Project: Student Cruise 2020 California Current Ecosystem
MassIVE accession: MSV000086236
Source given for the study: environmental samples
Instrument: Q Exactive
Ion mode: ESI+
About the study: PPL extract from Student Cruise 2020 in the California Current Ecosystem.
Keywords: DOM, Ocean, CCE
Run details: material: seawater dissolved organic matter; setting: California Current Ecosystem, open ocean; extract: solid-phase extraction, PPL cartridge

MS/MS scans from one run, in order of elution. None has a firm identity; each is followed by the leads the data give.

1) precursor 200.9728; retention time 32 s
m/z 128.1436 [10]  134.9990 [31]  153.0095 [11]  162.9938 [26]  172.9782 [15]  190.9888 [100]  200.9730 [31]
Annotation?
Reads as calcium adduct ion (CaC8H3NO3+). Confidence 0.88.

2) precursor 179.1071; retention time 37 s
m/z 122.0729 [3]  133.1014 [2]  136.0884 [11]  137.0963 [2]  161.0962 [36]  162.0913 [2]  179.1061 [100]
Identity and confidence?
Likely formula C11H14O2 ([M+H]+, ion C11H15O2+). Confidence 0.86.
Peak assignments: 179.1061 C11H15O2+ (precursor); 161.0962 C11H13O+ (H2O lost); 136.0884 C9H12O+•; 133.1014 C10H13+ (CH2O2 lost)

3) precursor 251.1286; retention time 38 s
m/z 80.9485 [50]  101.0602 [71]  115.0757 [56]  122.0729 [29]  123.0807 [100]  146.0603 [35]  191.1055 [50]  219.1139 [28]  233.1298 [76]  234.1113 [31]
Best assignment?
Fragments with one fitting formula: 115.0757 C6H11O2+, 101.0602 C5H9O2+.

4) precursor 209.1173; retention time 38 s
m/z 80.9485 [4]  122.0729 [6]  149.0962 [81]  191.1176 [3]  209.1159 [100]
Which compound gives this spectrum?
Tentative formulas, best first: C12H17O3+ (score 0.43, explains 37%). Neutral losses: C2H4O2 to 149.0962. Fragments with one fitting formula: 149.0962 C10H13O+.

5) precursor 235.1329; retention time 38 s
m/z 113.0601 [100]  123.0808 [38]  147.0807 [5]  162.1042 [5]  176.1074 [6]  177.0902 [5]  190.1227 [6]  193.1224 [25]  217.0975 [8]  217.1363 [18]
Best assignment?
Likely formula C14H18O3 ([M+H]+, ion C14H19O3+). Confidence 0.76.
Peak assignments: 193.1224 C12H17O2+ (C2H2O lost); 147.0807 C10H11O+ (C4H8O2 lost); 113.0601 C6H9O2+

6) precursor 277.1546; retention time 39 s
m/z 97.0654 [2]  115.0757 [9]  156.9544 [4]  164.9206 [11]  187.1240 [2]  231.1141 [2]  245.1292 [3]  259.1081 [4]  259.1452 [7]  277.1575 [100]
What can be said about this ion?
Neutral losses: H2O to 259.1452, CH4O to 245.1292, C2H6O to 231.1141. Fragments with one fitting formula: 115.0757 C6H11O2+, 97.0654 C6H9O+.

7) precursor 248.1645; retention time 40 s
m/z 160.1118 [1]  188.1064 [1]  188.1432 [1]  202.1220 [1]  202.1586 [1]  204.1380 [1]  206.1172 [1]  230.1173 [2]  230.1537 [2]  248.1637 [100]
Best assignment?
Neutral losses: H2O to 230.1537, C3H6 to 206.1172, C2H4O2 to 188.1432.

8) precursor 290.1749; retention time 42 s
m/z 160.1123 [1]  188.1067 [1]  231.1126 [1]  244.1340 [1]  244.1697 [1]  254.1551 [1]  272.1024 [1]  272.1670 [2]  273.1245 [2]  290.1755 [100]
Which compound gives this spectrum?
Tentative composition C17H24NO3+.

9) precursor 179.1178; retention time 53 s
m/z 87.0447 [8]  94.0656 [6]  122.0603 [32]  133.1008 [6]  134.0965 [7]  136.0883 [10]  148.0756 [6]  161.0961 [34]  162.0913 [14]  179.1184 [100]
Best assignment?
Tentative composition C10H15N2O+. The call may need more than this one scan. Confidence 0.84.
Peak assignments: 179.1184 C10H15N2O+ (precursor); 162.0913 C10H12NO+ (NH3 lost); 148.0756 C9H10NO+ (CH5N lost); 136.0883 C9H12O+•; 134.0965 C9H12N+ (CH3NO lost); 122.0603 C7H8NO+ (C3H7N lost); 94.0656 C6H8N+ (C4H7NO lost)

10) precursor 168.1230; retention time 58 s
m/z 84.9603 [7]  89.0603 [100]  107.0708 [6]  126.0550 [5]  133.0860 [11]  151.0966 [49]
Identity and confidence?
Likely Triethylene glycol, OCCOCCOCCO (C6H14O4, [M+NH4]+). Likely class: Organooxygen compounds. Confidence 0.80.
Peak assignments: 151.0966 C6H15O4+ (NH3 lost); 133.0860 C6H13O3+ (H2O + NH3 lost); 107.0708 C4H11O3+ from *OCCOCCO; 89.0603 C4H9O2+ from *CCOCCO
Candidates for C6H14O4 [M+NH4]+, with the chance of each: 0.80 Triethylene glycol, OCCOCCOCCO; 0.20 none of these

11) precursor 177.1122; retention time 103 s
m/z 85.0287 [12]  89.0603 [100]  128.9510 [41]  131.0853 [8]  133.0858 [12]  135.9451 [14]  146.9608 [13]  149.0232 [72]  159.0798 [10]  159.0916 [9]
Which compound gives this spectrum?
Composition C8H17O4+; not identified further.

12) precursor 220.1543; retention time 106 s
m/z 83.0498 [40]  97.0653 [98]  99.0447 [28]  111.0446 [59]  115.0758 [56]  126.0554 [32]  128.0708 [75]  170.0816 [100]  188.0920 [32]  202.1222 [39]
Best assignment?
Composition C10H22NO4+; not identified further. Confidence 0.91.
Peak assignments: 115.0758 C6H11O2+; 111.0446 C6H7O2+; 99.0447 C5H7O2+; 97.0653 C6H9O+; 83.0498 C5H7O+

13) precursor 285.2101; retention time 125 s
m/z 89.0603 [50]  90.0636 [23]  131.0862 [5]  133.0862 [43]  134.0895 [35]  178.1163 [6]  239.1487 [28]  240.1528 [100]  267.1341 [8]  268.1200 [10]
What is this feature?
Composition C12H30NO6+; not identified further. What was isolated is the M+1 isotope of that ion.

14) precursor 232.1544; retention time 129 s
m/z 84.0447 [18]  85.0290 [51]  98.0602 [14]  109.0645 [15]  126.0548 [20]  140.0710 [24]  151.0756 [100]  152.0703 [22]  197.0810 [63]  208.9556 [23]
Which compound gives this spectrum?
Tentative composition C11H22NO4+. Confidence 0.81.
Peak assignments: 152.0703 C8H10NO2+ (C3H12O2 lost); 151.0756 C9H11O2+ (C2H11NO2 lost); 126.0548 C6H8NO2+; 109.0645 C7H9O+; 98.0602 C5H8NO+; 85.0290 C4H5O2+; 84.0447 C4H6NO+

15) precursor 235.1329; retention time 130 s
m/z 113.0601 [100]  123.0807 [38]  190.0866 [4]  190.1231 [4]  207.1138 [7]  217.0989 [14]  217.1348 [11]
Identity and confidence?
Tentative composition C14H19O3+. This ion alone may not settle the call. Confidence 0.81.
Peak assignments: 113.0601 C6H9O2+
